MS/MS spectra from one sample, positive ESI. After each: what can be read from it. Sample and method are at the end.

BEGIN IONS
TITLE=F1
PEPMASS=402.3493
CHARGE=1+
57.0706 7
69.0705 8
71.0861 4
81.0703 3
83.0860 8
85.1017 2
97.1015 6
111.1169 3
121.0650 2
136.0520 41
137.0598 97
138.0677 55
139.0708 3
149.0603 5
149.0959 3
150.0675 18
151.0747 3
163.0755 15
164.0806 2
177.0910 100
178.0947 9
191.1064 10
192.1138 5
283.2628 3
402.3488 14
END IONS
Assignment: Fragments with one fitting formula: 97.1015 C7H13+, 83.0860 C6H11+, 69.0705 C5H9+, 57.0706 C4H9+. Observed at 9.1 min.

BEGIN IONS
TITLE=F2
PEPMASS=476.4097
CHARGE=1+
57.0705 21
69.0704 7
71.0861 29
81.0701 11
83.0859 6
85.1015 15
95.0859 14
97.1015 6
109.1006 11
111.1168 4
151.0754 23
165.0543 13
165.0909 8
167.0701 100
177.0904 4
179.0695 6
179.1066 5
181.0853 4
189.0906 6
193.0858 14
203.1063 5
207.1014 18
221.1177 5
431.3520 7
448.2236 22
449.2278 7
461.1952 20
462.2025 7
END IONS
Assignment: Fragments with one fitting formula: 109.1006 C8H13+, 97.1015 C7H13+, 95.0859 C7H11+, 85.1015 C6H13+, 83.0859 C6H11+, 81.0701 C6H9+, 71.0861 C5H11+, 69.0704 C5H9+, 57.0705 C4H9+. Observed at 9.1 min.

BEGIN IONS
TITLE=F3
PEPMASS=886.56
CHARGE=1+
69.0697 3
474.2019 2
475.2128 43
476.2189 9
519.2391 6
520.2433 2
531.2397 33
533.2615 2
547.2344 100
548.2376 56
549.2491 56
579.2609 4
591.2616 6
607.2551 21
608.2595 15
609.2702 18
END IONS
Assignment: Best ion formula, uncertain: C55H73N4O6+. What was isolated is the M+1 isotope of that ion. Estimated probability 0.65. Observed at 9.1 min.

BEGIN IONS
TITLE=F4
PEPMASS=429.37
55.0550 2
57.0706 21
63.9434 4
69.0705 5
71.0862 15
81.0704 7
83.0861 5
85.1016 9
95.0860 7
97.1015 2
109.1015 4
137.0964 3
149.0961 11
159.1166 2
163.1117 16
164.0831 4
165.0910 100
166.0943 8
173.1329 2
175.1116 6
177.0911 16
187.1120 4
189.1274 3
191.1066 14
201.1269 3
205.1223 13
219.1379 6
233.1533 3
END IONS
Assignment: Fragments with one fitting formula: 163.1117 C11H15O+, 149.0961 C10H13O+, 95.0860 C7H11+, 85.1016 C6H13+, 81.0704 C6H9+, 71.0862 C5H11+, 57.0706 C4H9+. Observed at 9.1 min.

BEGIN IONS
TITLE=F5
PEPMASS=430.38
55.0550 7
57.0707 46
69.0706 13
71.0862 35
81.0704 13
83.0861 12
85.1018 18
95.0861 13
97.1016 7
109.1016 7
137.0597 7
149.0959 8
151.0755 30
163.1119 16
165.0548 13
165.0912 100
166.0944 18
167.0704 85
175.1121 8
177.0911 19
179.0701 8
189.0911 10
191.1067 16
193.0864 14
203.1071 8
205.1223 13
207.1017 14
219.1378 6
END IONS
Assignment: Fragments with one fitting formula: 163.1119 C11H15O+, 109.1016 C8H13+, 97.1016 C7H13+, 95.0861 C7H11+, 85.1018 C6H13+, 83.0861 C6H11+, 81.0704 C6H9+, 71.0862 C5H11+, 69.0706 C5H9+, 55.0550 C4H7+. Observed at 9.2 min.

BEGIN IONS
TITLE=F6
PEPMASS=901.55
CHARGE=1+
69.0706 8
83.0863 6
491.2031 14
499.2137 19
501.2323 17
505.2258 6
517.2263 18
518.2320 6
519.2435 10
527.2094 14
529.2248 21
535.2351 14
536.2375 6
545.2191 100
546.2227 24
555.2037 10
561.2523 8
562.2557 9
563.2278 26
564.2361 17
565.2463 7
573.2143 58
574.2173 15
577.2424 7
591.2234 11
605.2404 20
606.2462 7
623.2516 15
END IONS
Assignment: Fragments with one fitting formula: 83.0863 C6H11+, 69.0706 C5H9+. Observed at 9.2 min.

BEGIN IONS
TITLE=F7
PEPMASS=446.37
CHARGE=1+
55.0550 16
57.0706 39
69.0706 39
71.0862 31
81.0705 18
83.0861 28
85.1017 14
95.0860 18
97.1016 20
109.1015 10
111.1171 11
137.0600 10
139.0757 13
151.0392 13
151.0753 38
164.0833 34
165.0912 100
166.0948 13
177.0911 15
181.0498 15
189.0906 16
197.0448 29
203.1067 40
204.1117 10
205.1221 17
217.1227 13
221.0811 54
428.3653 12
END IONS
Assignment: Best ion formula, uncertain: C29H49O3+. What was isolated is the M+1 isotope of that ion. Estimated probability 0.72. Observed at 9.2 min.

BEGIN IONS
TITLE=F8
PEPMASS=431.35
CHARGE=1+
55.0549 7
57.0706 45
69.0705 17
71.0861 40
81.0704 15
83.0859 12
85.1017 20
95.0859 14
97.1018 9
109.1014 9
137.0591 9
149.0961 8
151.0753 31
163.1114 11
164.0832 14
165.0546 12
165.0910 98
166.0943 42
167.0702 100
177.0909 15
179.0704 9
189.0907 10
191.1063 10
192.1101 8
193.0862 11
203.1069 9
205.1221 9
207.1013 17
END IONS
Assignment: Fragments with one fitting formula: 149.0961 C10H13O+, 109.1014 C8H13+, 97.1018 C7H13+, 95.0859 C7H11+, 85.1017 C6H13+, 83.0859 C6H11+, 81.0704 C6H9+, 71.0861 C5H11+, 69.0705 C5H9+, 57.0706 C4H9+, 55.0549 C4H7+. Observed at 9.2 min.

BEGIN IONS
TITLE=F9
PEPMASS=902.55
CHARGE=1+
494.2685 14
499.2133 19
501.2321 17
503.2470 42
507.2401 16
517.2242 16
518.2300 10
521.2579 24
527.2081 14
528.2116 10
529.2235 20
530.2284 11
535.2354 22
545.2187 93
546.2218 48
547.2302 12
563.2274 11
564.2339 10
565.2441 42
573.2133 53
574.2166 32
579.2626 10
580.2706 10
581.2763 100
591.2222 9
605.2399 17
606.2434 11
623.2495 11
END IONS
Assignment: Best ion formula, uncertain: C55H73N4O7+. What was isolated is the M+1 isotope of that ion. Estimated probability 0.71. Observed at 9.2 min.

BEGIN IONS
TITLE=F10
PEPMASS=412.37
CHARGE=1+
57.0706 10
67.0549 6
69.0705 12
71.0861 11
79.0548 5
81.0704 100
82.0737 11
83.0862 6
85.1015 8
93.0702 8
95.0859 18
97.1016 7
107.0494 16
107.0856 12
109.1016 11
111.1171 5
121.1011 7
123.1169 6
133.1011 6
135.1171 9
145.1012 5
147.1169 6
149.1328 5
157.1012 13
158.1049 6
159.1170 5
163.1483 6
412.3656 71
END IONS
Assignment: Fragments with one fitting formula: 163.1483 C12H19+, 157.1012 C12H13+, 149.1328 C11H17+, 123.1169 C9H15+, 111.1171 C8H15+, 109.1016 C8H13+, 107.0856 C8H11+, 107.0494 C7H7O+, 97.1016 C7H13+, 95.0859 C7H11+, 93.0702 C7H9+, 85.1015 C6H13+, 83.0862 C6H11+, 81.0704 C6H9+, 71.0861 C5H11+, 69.0705 C5H9+, 67.0549 C5H7+, 57.0706 C4H9+. Observed at 9.3 min.

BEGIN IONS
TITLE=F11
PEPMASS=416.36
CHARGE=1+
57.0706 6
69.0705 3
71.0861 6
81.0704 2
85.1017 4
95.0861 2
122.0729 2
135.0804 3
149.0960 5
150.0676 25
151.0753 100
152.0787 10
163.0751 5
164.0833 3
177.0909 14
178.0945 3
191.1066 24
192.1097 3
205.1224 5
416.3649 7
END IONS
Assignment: Fragments with one fitting formula: 71.0861 C5H11+, 57.0706 C4H9+. Observed at 9.3 min.

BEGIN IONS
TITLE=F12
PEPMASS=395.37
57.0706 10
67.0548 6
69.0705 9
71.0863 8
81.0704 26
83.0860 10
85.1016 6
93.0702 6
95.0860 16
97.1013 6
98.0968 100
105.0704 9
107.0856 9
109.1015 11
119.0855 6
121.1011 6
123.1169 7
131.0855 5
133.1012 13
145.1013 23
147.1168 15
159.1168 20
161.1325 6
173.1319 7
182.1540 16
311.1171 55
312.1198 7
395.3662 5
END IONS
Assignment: Fragments with one fitting formula: 161.1325 C12H17+, 131.0855 C10H11+, 123.1169 C9H15+, 119.0855 C9H11+, 109.1015 C8H13+, 107.0856 C8H11+, 105.0704 C8H9+, 98.0968 C6H12N+, 97.1013 C7H13+, 95.0860 C7H11+, 93.0702 C7H9+, 85.1016 C6H13+, 83.0860 C6H11+, 81.0704 C6H9+, 71.0863 C5H11+, 69.0705 C5H9+, 67.0548 C5H7+, 57.0706 C4H9+. Observed at 9.3 min.

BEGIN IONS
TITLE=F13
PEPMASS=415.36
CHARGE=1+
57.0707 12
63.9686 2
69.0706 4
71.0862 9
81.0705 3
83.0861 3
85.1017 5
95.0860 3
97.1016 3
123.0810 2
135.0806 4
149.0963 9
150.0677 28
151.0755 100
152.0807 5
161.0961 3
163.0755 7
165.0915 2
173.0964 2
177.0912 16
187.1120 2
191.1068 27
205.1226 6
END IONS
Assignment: Fragments with one fitting formula: 149.0963 C10H13O+, 85.1017 C6H13+, 71.0862 C5H11+. Observed at 9.3 min.

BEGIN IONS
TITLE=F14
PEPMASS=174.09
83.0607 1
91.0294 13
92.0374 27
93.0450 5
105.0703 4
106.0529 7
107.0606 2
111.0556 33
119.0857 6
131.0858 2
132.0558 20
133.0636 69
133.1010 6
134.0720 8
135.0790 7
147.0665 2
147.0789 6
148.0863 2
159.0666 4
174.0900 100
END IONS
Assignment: Fragments with one fitting formula: 159.0666 C8H7N4+, 132.0558 C7H6N3+, 119.0857 C9H11+, 105.0703 C8H9+. Observed at 9.4 min.

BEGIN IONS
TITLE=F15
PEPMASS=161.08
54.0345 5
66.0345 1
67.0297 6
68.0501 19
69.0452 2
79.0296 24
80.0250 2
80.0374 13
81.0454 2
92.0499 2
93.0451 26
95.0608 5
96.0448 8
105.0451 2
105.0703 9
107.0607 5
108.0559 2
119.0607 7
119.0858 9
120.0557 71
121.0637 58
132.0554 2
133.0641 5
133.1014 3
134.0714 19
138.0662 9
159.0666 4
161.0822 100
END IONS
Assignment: Fragments with one fitting formula: 107.0607 C6H7N2+, 96.0448 C5H6NO+, 95.0608 C5H7N2+, 93.0451 C5H5N2+, 79.0296 C4H3N2+, 68.0501 C4H6N+, 67.0297 C3H3N2+, 54.0345 C3H4N+. Observed at 9.4 min.

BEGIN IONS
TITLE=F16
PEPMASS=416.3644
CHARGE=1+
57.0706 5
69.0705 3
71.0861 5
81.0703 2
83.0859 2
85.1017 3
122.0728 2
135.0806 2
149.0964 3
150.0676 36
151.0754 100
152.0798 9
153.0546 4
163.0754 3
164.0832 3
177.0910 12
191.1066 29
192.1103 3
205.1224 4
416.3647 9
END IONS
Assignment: Fragments with one fitting formula: 71.0861 C5H11+, 57.0706 C4H9+. Observed at 9.4 min.

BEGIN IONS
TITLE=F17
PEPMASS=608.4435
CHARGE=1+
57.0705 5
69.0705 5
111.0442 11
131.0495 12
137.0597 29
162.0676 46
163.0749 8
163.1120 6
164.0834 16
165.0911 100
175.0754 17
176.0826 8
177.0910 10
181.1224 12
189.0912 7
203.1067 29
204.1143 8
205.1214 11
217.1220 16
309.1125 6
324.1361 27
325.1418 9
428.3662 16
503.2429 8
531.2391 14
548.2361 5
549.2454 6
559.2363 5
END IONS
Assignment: Fragments with one fitting formula: 163.1120 C11H15O+, 111.0442 C6H7O2+, 69.0705 C5H9+, 57.0705 C4H9+. Observed at 9.4 min.

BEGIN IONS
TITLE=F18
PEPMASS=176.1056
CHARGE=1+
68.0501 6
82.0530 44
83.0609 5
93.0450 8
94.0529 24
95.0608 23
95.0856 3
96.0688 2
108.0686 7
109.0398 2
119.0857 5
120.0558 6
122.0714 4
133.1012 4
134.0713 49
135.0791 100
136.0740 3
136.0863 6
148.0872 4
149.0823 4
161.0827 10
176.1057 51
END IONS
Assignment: Fragments with one fitting formula: 134.0713 C7H8N3+, 120.0558 C6H6N3+, 68.0501 C4H6N+. Observed at 9.4 min.

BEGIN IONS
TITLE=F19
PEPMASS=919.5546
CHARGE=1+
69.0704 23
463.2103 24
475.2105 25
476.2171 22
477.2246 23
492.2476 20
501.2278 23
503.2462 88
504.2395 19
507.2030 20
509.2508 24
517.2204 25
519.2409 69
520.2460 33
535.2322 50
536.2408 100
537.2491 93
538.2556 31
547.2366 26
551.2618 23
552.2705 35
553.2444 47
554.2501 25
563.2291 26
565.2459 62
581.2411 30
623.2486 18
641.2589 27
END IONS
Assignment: Fragments with one fitting formula: 69.0704 C5H9+. Observed at 9.4 min.

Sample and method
Species: Euphorbiaceae
MS platform: Q-Exactive Plus
Preparation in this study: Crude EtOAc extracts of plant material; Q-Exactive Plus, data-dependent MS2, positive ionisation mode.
Setting: New Caledonia
Extract: ethyl acetate
Material: plant crude extract
Method: Q-Exactive Plus, ddMS2, positive mode
Dataset: New Caledonian Euphorbiaceae part1
Repository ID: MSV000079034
